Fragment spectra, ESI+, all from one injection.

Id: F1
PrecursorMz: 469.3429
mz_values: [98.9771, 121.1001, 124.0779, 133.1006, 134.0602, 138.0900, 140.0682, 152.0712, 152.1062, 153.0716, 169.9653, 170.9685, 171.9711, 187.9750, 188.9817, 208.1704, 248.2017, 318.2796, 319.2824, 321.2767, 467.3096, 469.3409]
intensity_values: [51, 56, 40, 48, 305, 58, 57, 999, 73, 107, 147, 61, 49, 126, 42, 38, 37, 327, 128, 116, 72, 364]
ann: [null, null, null, "C10H13+", "C8H8NO+", null, null, "C8H10NO2+", "C9H14NO+", null, null, null, null, null, null, null, null, "C21H36NO+", null, null, null, "C29H45N2O3+ precursor"]
Interpretation: Ion formula probably C29H45N2O3+. RT = 5.5 min

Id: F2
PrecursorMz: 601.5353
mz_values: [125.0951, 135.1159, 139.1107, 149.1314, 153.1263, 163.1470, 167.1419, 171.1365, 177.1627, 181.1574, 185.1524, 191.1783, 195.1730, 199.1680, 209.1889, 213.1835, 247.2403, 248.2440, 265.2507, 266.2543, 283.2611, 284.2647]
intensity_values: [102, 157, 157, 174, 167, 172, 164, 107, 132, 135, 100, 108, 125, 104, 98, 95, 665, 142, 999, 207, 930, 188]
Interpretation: Not annotated. RT = 5.6 min

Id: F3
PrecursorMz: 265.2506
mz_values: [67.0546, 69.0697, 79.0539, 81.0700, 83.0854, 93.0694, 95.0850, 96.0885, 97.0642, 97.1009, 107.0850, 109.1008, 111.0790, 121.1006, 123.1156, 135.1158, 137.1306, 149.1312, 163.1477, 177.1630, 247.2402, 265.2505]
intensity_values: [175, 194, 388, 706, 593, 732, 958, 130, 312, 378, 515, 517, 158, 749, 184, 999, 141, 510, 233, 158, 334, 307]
ann: ["C5H7+", "C5H9+", "C6H7+", "C6H9+", "C6H11+", "C7H9+", "C7H11+", null, "C6H9O+", "C7H13+", "C8H11+", "C8H13+", null, "C9H13+", null, null, null, null, "C12H19+", "C13H21+", null, "C18H33O+ precursor"]
Interpretation: Ion formula C18H33O+; adduct and structure open. RT = 5.6 min

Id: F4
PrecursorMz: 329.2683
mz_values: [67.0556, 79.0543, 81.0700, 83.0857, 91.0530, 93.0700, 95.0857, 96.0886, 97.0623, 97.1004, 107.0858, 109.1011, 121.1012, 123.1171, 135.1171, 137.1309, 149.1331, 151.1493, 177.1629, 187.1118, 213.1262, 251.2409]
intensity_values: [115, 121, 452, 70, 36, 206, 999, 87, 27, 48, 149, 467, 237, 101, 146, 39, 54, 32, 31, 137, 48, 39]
ann: [null, "C6H7+", "C6H9+", "C6H11+", null, "C7H9+", "C7H11+", null, null, "C7H13+", "C8H11+", "C8H13+", "C9H13+", "C9H15+", "C10H15+", null, "C11H17+", null, null, null, null, null]
Interpretation: Tentatively 1,2-dihydroxyheptadec-16-en-4-yl acetate, C=CCCCCCCCCCCCC(CC(O)CO)OC(C)=O or a related isomer (C19H36O4, [M+H]+). Likely class: Fatty Acyls. RT = 5.6 min.
Structure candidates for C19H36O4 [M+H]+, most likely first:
- Avocadene 1-acetate, C=CCCCCCCCCCCCC(O)CC(O)COC(C)=O: 0.30
- 1,5-dihydroxyheptadec-16-en-3-yl acetate, C=CCCCCCCCCCCC(O)CC(CCO)OC(C)=O: 0.11
- 1,2-dihydroxyheptadec-16-en-4-yl acetate, C=CCCCCCCCCCCCC(CC(O)CO)OC(C)=O: 0.07
- [(3R,5R)-1,3-dihydroxyheptadec-16-en-5-yl] acetate, C=CCCCCCCCCCCC(CC(O)CCO)OC(C)=O: 0.07
- 3,5-dihydroxyheptadec-16-enyl acetate, C=CCCCCCCCCCCC(O)CC(O)CCOC(C)=O: 0.04
- something else: 0.41

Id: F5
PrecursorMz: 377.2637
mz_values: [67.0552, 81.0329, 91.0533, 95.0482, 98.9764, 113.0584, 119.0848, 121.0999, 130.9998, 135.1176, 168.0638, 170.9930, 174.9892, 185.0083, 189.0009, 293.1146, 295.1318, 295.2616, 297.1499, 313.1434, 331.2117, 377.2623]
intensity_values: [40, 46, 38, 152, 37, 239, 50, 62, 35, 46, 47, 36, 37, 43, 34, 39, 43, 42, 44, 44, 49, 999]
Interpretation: By mass alone: 135.1176 C10H15+, 67.0552 C5H7+. RT = 6.5 min

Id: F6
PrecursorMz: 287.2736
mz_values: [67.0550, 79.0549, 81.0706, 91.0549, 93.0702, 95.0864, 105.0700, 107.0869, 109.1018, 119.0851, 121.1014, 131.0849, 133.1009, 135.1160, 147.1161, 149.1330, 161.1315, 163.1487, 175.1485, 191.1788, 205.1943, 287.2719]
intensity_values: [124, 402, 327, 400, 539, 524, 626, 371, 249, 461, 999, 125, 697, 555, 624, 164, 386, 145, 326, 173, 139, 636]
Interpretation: Ranked ion formulas (unconfirmed): C21H35+ 0.84. Under C21H35+: peaks explained: 205.1943 C15H25+, 191.1788 C14H23+, 175.1485 C13H19+, 163.1487 C12H19+, 149.1330 C11H17+, 147.1161 C11H15+, 135.1160 C10H15+, 133.1009 C10H13+, 131.0849 C10H11+, 121.1014 C9H13+, 119.0851 C9H11+, 109.1018 C8H13+, 107.0869 C8H11+, 105.0700 C8H9+, 95.0864 C7H11+, 93.0702 C7H9+, 91.0549 C7H7+, 81.0706 C6H9+, 79.0549 C6H7+, 67.0550 C5H7+. RT = 6.5 min

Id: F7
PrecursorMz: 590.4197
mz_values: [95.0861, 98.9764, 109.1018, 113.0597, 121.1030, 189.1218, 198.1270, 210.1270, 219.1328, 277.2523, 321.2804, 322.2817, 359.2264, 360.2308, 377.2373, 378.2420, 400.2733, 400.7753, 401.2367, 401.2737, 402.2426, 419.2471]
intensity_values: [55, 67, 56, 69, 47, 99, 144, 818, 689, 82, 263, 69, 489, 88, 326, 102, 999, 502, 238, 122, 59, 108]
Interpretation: By mass alone: 109.1018 C8H13+, 95.0861 C7H11+. RT = 6.7 min

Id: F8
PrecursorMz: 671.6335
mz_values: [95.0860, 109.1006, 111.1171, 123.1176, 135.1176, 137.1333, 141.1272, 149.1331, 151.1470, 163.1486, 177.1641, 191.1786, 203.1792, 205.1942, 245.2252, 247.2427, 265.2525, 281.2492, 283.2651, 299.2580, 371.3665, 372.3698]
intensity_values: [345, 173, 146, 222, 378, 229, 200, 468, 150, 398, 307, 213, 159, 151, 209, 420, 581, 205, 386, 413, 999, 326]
ann: ["C7H11+", "C8H13+", "C8H15+", "C9H15+", "C10H15+", "C10H17+", "C9H17O+", "C11H17+", null, "C12H19+", "C13H21+", "C14H23+", "C15H23+", "C15H25+", "C18H29+", "C18H31+", "C18H33O+", "C18H33O2+", "C18H35O2+", "C18H35O3+", "C27H47+", null]
Interpretation: Ion formula probably C45H83O3+. RT = 9.7 min.
Structure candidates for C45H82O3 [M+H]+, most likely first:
- CCCCCCC(O)CCCCCCCCCCC(=O)OC1CCC2(C)C(CCC3C2CCC2(C)C(C(C)CCCC(C)C)CCC32)C1: 0.10
- CCCCCCC(O)CCCCCCCCCCC(=O)OCC(C)CCCC(C)C1CCC2C3CCC4CCCCC4(C)C3CCC12C (in silico): 0.04
- something else: 0.86

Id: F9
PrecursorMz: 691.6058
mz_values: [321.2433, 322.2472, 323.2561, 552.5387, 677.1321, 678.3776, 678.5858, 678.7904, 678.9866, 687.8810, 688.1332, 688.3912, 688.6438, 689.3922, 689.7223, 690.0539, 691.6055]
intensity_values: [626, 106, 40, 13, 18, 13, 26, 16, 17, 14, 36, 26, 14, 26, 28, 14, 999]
ann: ["C20H33O3+", null, "C18H36NaO3+", null, null, null, null, null, null, null, null, null, null, null, null, null, "C45H80NaO3+ precursor"]
Interpretation: Ion formula probably C45H80NaO3+. A better scan would help confirm this. RT = 10.0 min
